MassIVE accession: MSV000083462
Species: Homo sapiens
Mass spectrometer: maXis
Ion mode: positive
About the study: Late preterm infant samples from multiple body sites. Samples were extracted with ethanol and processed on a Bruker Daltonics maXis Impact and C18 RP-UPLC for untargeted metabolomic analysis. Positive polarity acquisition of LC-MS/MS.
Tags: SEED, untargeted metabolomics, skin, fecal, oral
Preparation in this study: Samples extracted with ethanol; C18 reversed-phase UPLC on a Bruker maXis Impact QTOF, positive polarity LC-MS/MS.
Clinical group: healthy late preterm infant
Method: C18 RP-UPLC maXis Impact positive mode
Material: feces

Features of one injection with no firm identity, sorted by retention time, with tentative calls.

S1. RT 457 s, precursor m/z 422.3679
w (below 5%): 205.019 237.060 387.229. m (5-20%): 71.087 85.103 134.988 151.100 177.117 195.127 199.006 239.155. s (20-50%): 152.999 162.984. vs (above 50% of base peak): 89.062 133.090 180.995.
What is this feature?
By mass alone: 85.103 C6H13+, 71.087 C5H11+. No formula scored well. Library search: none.

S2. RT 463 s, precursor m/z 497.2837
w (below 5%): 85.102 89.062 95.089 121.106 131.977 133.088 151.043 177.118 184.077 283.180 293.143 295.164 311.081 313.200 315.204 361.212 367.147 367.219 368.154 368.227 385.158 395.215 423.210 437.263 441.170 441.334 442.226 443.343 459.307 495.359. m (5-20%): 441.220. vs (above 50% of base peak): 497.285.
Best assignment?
Losses from the precursor: C4H8 to 441.220. By mass alone: 85.102 C6H13+. No formula scored well. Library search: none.

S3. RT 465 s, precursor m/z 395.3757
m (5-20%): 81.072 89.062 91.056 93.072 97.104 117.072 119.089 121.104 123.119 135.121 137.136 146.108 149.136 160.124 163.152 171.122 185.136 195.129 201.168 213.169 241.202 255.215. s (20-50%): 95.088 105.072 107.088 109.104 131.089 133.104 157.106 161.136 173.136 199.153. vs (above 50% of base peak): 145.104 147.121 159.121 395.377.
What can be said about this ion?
By mass alone: 93.072 C7H9+, 81.072 C6H9+. No formula scored well. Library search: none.

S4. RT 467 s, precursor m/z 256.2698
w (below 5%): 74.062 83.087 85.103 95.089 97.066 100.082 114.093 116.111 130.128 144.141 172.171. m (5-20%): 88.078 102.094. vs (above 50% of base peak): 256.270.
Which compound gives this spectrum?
No formula scored well. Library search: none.

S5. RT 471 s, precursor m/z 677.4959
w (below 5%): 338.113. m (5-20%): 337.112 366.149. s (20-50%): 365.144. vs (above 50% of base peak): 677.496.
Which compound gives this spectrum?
Tentative composition C38H70NaO8+. Another ion of the same compound would help confirm this.

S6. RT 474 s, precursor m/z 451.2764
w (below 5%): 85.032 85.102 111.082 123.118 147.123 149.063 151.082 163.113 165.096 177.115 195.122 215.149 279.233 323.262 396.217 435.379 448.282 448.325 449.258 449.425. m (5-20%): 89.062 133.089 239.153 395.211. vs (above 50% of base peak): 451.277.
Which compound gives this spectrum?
Losses from the precursor: C4H8 to 395.211. By mass alone: 123.118 C9H15+, 85.102 C6H13+. No formula scored well. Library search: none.

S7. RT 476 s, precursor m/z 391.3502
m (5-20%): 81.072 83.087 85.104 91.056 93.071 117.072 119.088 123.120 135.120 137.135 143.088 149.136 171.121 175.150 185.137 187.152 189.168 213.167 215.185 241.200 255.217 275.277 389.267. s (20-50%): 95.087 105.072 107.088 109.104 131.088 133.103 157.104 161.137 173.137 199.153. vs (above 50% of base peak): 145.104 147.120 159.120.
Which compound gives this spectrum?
By mass alone: 137.135 C10H17+, 107.088 C8H11+, 95.087 C7H11+, 93.071 C7H9+, 83.087 C6H11+, 81.072 C6H9+. No formula scored well. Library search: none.

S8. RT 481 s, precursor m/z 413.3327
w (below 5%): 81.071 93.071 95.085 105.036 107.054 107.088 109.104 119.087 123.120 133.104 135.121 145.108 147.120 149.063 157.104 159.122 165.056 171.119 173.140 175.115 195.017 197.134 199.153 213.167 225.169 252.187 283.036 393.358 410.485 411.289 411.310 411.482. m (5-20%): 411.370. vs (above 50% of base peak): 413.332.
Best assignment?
By mass alone: 107.088 C8H11+, 93.071 C7H9+, 81.071 C6H9+. No formula scored well. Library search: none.

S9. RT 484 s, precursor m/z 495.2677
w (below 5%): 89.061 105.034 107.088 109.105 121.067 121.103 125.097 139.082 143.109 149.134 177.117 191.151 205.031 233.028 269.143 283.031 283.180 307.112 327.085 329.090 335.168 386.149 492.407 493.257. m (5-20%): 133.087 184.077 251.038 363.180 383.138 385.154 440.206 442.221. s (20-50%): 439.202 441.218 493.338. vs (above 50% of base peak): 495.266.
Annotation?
Losses from the precursor: C4H8 to 439.202. By mass alone: 149.134 C11H17+, 121.103 C9H13+, 89.061 C4H9O2+. No formula scored well. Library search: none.

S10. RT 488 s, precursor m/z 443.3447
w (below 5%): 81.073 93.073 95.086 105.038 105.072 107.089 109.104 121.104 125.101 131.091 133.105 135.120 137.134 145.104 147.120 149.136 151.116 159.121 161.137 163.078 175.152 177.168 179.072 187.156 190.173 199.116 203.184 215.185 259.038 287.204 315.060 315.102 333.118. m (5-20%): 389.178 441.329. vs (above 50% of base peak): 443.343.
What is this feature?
By mass alone: 137.134 C10H17+, 121.104 C9H13+. No formula scored well. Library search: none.

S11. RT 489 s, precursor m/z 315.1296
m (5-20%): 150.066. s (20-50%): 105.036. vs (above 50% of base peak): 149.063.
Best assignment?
Ranked ion formulas (unconfirmed): C16H19N4OS+ 0.54. Top candidate: [M+H]+ of C16H18N4OS. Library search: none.

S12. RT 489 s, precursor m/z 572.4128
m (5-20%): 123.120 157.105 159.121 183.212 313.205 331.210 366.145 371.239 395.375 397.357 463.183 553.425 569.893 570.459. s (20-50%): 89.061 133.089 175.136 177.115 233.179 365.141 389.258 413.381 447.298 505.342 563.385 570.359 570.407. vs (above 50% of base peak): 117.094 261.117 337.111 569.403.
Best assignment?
Tentative composition C31H58NO8+. This spectrum alone may not be enough to confirm it.

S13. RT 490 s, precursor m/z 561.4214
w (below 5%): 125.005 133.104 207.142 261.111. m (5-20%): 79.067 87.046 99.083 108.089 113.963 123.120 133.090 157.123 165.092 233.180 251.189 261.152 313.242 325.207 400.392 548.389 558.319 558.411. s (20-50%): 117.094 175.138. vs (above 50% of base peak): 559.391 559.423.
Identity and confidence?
By mass alone: 99.083 C6H11O+, 87.046 C4H7O2+. No formula scored well. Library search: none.

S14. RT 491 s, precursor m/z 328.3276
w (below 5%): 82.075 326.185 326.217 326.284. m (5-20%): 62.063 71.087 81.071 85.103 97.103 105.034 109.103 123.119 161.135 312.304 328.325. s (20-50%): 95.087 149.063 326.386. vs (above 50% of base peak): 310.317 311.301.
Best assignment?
Losses from the precursor: NH3 to 311.301, H2O to 310.317. By mass alone: 123.119 C9H15+, 109.103 C8H13+, 97.103 C7H13+, 95.087 C7H11+, 85.103 C6H13+, 81.071 C6H9+, 71.087 C5H11+. No formula scored well. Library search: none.

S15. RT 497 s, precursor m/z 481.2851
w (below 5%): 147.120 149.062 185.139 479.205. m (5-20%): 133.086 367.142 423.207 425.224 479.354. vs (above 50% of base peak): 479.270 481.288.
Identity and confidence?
C32H37N2O2+; most likely C32H36N2O2 as [M+H]+. No structure assigned.

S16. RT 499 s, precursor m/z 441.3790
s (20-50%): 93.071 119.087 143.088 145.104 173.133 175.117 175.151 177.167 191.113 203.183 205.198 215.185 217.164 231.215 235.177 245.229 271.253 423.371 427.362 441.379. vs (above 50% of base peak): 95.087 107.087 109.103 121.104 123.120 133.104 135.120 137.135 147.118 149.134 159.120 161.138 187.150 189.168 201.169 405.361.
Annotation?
Ion formula C30H49O2+; adduct and structure open. A better scan would help confirm this.
